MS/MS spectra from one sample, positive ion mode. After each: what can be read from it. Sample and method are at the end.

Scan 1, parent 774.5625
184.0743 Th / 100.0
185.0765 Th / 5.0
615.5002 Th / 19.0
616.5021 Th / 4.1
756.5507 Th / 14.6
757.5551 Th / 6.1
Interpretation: Tentatively the lipid PC 34:2;O (C42H80NO9P, [M+H]+). Confidence 0.80. Retention time: 9.7 min.
Annotated peaks: 184.0743: C5H15NO4P+; 615.5002: C39H67O5+

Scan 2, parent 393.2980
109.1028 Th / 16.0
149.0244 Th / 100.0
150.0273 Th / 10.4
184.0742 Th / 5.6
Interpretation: Likely formula C22H42O4 ([M+Na]+, ion C22H42NaO4+). Retention time: 9.8 min.

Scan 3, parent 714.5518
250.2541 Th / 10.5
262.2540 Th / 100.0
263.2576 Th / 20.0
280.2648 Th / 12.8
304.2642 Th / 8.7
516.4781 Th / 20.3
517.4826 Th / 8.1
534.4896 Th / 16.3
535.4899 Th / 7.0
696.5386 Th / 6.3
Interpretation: Tentatively the lipid HexCer 34:2;O3 (C40H75NO9, [M+H]+). Confidence 0.53. Retention time: 10.0 min.
Annotated peaks: 250.2541: C17H32N+; 262.2540: C18H32N+; 280.2648: C18H34NO+; 304.2642: C20H34NO+; 534.4896: C34H64NO3+

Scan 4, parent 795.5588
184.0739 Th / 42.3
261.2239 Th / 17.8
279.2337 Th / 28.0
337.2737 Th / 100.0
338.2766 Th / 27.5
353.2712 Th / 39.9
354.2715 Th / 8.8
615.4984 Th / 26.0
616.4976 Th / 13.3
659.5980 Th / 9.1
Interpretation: Losses from the precursor: C6H12O6 to 615.4984. Retention time: 10.1 min.

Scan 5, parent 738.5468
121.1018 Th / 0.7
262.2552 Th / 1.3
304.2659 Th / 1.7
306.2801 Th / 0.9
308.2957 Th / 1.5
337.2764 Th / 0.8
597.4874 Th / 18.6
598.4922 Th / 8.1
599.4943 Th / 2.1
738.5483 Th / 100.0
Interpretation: Composition C42H77NO7P+; not identified further. Class: Glycerophospholipids. This scan alone may not settle the call. Confidence 0.92. Retention time: 10.1 min.
Annotated peaks: 262.2552: C18H32N+; 304.2659: C20H34NO+; 306.2801: C20H36NO+; 308.2957: C20H38NO+; 337.2764: C21H37O3+; 738.5483: C42H77NO7P+ (precursor)

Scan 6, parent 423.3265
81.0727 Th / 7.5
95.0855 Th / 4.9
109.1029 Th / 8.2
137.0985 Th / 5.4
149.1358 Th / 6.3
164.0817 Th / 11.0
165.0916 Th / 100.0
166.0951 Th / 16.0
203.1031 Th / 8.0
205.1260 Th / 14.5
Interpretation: Composition C29H43O2+; not identified further. Class: Prenol lipids. This scan alone may not settle the call. Confidence 0.95. Retention time: 10.1 min.
Annotated peaks: 95.0855: C7H11+; 109.1029: C8H13+; 165.0916: C10H13O2+
Ranked candidates: Vatiquinone, CC(C)=CCCC(C)=CCCC(C)=CCCC(C)(O)CCC1=C(C)C(=O)C(C)=C(C)C1=O as [M+H-H2O]+ 0.29; CC(C)=CCCC(C)=CC=CC(C)=CCCC1(C)CCc2c(C)c(O)c(C)c(C)c2O1 as [M+H]+ 0.09; not listed 0.62

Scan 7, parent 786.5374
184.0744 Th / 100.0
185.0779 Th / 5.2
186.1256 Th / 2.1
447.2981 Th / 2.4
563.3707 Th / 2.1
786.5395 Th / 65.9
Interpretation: Best ion formula, uncertain: C44H78NNaO7P+. Another ion of the same compound would help confirm this. Confidence 0.84. Retention time: 10.2 min.

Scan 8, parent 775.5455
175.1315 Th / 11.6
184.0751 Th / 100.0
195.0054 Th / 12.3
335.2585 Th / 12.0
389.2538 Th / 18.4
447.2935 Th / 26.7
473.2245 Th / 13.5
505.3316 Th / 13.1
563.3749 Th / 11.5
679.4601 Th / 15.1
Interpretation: Unknown. Retention time: 10.2 min.

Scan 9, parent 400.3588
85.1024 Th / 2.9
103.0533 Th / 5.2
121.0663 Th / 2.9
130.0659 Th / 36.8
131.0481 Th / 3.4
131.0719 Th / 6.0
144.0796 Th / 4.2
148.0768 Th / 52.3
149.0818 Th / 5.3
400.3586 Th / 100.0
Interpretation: Tentative formulas, best first: C27H46NO+ (63% of fragment height). If right, neutral C27H45NO, [M+H]+. Assuming C27H46NO+: assigned ions: 148.0768 C9H10NO+, 130.0659 C9H8N+, 121.0663 C8H9O+, 85.1024 C6H13+. Retention time: 10.2 min.

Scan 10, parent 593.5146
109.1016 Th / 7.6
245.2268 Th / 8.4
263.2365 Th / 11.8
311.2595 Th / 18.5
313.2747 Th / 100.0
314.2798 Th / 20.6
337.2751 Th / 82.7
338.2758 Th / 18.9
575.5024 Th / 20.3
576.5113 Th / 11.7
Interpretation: Best ion formula, uncertain: C37H69O5+. Retention time: 10.2 min.
Annotated peaks: 109.1016: C8H13+; 245.2268: C18H29+; 311.2595: C19H35O3+; 313.2747: C19H37O3+; 337.2751: C21H37O3+; 576.5113: C37H68O4+•

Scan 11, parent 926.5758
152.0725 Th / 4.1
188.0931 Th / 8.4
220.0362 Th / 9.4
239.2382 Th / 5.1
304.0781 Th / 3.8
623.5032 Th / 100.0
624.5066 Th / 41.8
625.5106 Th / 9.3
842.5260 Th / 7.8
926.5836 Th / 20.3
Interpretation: Tentatively CCC=CCC=CCC=CCC=CCC=CCC=CCCC(=O)OC(COC(=O)CCCCCCCCCCCCCCC)COP(=O)(O)OCCNCC1(O)OCC(O)C(O)C1O or a related isomer (C49H84NO13P, [M+H]+). Class: Glycerophospholipids. Confidence 0.56. Retention time: 10.4 min.
Annotated peaks: 152.0725: C8H10NO2+; 188.0931: C8H14NO4+; 239.2382: C16H31O+; 842.5260: C44H77NO12P+ loss of C5H8O; 926.5836: C49H85NO13P+ (precursor)
Ranked candidates for C49H84NO13P [M+H]+: CCC=CCC=CCC=CCC=CCC=CCC=CCCC(=O)OC(COC(=O)CCCCCCCCCCCCCCC)COP(=O)(O)OCCNCC1(O)OCC(O)C(O)C1O 0.56; not listed 0.44

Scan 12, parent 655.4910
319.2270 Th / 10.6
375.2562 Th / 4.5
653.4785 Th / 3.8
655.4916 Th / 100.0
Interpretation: Best ion formula, uncertain: C39H68NaO6+. Confidence 0.84. Retention time: 10.5 min.
Annotated peaks: 375.2562: C23H35O4+; 655.4916: C39H68NaO6+ (precursor)

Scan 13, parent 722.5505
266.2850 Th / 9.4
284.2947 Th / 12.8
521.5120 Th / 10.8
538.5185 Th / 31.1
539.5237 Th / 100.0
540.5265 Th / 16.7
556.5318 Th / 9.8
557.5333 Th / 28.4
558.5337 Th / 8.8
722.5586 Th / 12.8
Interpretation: Probably HexCer 34:1;O2, C40H77NO8, as [M+Na]+. Another ion of the same compound would help confirm this. Confidence 0.71. Retention time: 10.5 min.
Annotated peaks: 266.2850: C18H36N+; 284.2947: C18H38NO+; 538.5185: C38H66O+•; 556.5318: C34H70NO4+; 722.5586: C40H77NNaO8+ (precursor)

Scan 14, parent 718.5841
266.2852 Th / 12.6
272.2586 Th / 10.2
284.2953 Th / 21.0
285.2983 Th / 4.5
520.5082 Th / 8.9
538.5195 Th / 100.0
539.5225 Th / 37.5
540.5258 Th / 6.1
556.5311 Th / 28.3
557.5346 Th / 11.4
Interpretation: Tentatively the lipid HexCer 34:0;O3 (C40H79NO9, [M+H]+). Confidence 0.57. Retention time: 10.5 min.
Annotated peaks: 266.2852: C18H36N+; 272.2586: C16H34NO2+; 284.2953: C18H38NO+; 538.5195: C34H68NO3+; 556.5311: C34H70NO4+

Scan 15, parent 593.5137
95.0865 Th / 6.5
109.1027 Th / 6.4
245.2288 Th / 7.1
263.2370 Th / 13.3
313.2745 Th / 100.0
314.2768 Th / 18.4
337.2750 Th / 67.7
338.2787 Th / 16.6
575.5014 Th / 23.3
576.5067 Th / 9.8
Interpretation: Best ion formula, uncertain: C37H69O5+. Retention time: 10.6 min.
Annotated peaks: 95.0865: C7H11+; 109.1027: C8H13+; 245.2288: C18H29+; 263.2370: C18H31O+; 313.2745: C19H37O3+; 337.2750: C21H37O3+

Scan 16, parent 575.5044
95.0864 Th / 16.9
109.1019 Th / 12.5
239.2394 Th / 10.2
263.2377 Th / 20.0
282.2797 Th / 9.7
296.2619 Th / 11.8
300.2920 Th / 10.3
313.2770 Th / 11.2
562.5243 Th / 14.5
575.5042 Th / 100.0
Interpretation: Best ion formula, uncertain: C37H67O4+. Confidence 0.63. Retention time: 10.6 min.
Annotated peaks: 95.0864: C7H11+; 109.1019: C8H13+; 239.2394: C16H31O+; 263.2377: C18H31O+; 313.2770: C19H37O3+

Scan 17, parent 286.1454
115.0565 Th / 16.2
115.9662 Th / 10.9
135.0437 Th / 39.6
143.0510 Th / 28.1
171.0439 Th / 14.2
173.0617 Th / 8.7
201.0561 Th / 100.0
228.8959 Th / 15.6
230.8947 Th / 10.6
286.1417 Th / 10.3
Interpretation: Composition C17H20NO3+; not identified further. Class: Benzodioxoles. This scan alone may not settle the call. Confidence 0.95. Retention time: 10.6 min.
Annotated peaks: 143.0510: C10H7O+; 173.0617: C11H9O2+; 201.0561: C12H9O3+ loss of C5H11N

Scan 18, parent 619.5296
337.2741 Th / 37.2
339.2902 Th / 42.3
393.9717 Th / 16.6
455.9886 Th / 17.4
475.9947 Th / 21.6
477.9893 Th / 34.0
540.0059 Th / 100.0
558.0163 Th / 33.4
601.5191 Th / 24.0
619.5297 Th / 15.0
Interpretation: Best ion formula, uncertain: C39H71O5+. Much of the strong signal is not assigned to this ion. Retention time: 10.7 min.

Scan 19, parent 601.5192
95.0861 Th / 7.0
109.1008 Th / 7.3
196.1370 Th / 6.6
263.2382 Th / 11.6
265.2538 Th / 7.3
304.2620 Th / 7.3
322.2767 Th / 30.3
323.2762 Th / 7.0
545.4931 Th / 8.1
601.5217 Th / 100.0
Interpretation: Best ion formula, uncertain: C39H69O4+. This scan alone may not settle the call. Confidence 0.70. Retention time: 10.7 min.
Annotated peaks: 95.0861: C7H11+; 109.1008: C8H13+; 263.2382: C18H31O+; 265.2538: C18H33O+; 323.2762: C24H35+; 545.4931: C36H65O3+ loss of C3H4O; 601.5217: C39H69O4+ (precursor)

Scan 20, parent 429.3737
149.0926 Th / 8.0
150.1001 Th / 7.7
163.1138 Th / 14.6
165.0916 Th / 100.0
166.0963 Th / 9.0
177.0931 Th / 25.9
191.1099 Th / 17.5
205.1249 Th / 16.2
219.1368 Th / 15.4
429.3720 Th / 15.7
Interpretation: Composition C29H49O2+; not identified further. Class: Prenol lipids. This scan alone may not settle the call. Confidence 0.96. Retention time: 10.7 min.
Annotated peaks: 163.1138: C11H15O+; 165.0916: C10H13O2+; 177.0931: C11H13O2+; 205.1249: C13H17O2+; 429.3720: C29H49O2+ (precursor)
Ranked candidates for C29H48O2 [M+H]+: Cc1c(C)c2c(c(C)c1O)CCC(C)(C=CCC(C)CCCC(C)CCCC(C)C)O2 0.23; not listed 0.77

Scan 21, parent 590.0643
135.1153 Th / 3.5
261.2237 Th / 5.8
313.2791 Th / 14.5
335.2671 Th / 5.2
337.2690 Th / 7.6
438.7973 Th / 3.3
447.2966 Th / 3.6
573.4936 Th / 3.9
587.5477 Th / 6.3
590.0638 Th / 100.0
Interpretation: Likely inorganic or metal-containing ion. This scan alone may not settle the call. Confidence 0.78. Retention time: 10.7 min.

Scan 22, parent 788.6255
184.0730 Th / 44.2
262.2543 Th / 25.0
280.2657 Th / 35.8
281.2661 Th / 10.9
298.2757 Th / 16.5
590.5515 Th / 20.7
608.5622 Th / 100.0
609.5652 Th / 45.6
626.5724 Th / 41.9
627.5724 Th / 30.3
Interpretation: Losses from the precursor: C6H10O5 to 626.5724, C6H12O6 to 608.5622. Retention time: 10.8 min.

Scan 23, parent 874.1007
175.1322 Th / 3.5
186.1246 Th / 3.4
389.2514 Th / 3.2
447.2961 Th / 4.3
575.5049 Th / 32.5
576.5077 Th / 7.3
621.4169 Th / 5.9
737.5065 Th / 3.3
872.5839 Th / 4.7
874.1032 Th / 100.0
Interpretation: No annotation. Retention time: 10.8 min.

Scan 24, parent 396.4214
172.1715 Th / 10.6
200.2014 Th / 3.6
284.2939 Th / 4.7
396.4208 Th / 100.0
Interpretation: Likely formula C26H53NO ([M+H]+, ion C26H54NO+). Class: Fatty Acyls. Confidence 0.77. Retention time: 10.9 min.
Annotated peaks: 172.1715: C10H22NO+; 200.2014: C12H26NO+; 396.4208: C26H54NO+ (precursor)
Ranked candidates for C26H53NO [M+H]+: 16-methyl-N-octylheptadecanamide, CCCCCCCCNC(=O)CCCCCCCCCCCCCCC(C)C 0.33; N-hexadecyldecanamide, CCCCCCCCCCCCCCCCNC(=O)CCCCCCCCC 0.26; N-octyloctadecanamide, CCCCCCCCCCCCCCCCCC(=O)NCCCCCCCC 0.15; not listed 0.26

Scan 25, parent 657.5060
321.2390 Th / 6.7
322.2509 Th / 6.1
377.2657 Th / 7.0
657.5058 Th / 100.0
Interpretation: Best ion formula, uncertain: C39H70NaO6+. This scan alone may not settle the call. Retention time: 11.1 min.

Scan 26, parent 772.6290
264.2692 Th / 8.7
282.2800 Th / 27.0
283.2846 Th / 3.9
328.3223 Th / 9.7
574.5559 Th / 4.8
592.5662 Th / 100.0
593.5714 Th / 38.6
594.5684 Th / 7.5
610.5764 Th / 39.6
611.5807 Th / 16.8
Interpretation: Likely formula C44H85NO9 ([M+H]+, ion C44H86NO9+). Class: Sphingolipids. Confidence 0.99. Retention time: 11.2 min.
Annotated peaks: 264.2692: C18H34N+; 282.2800: C18H36NO+; 328.3223: C20H42NO2+; 574.5559: C38H72NO2+; 592.5662: C38H74NO3+; 610.5764: C42H74O2+•

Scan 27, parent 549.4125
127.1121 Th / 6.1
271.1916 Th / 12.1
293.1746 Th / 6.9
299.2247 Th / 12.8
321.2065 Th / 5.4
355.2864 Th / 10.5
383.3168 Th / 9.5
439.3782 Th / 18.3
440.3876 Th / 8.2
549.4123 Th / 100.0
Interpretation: Best ion formula, uncertain: C31H58NaO6+. Retention time: 11.3 min.
Annotated peaks: 127.1121: C8H15O+; 299.2247: C17H31O4+; 321.2065: C17H30NaO4+; 549.4123: C31H58NaO6+ (precursor)

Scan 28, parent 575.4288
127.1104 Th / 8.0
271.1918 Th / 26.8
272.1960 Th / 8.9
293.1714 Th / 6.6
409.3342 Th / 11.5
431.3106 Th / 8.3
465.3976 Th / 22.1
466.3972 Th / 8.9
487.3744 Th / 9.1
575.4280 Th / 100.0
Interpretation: Best ion formula, uncertain: C33H60NaO6+. Retention time: 11.3 min.

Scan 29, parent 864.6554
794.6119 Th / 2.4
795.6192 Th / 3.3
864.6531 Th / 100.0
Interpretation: Composition C48H91NNaO10+; not identified further. Another ion of the same compound would help confirm this. Retention time: 11.4 min.

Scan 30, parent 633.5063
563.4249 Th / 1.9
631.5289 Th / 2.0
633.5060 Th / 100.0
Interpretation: Best ion formula, uncertain: C37H70NaO6+. This scan alone may not settle the call. Retention time: 11.5 min.

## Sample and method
Source given for the study: food metagenome
Acquired on: maXis
Extract: ethanol-water
Material: food
Method: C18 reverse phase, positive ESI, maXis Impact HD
Project: GFOP - Food - Plate1-26;28
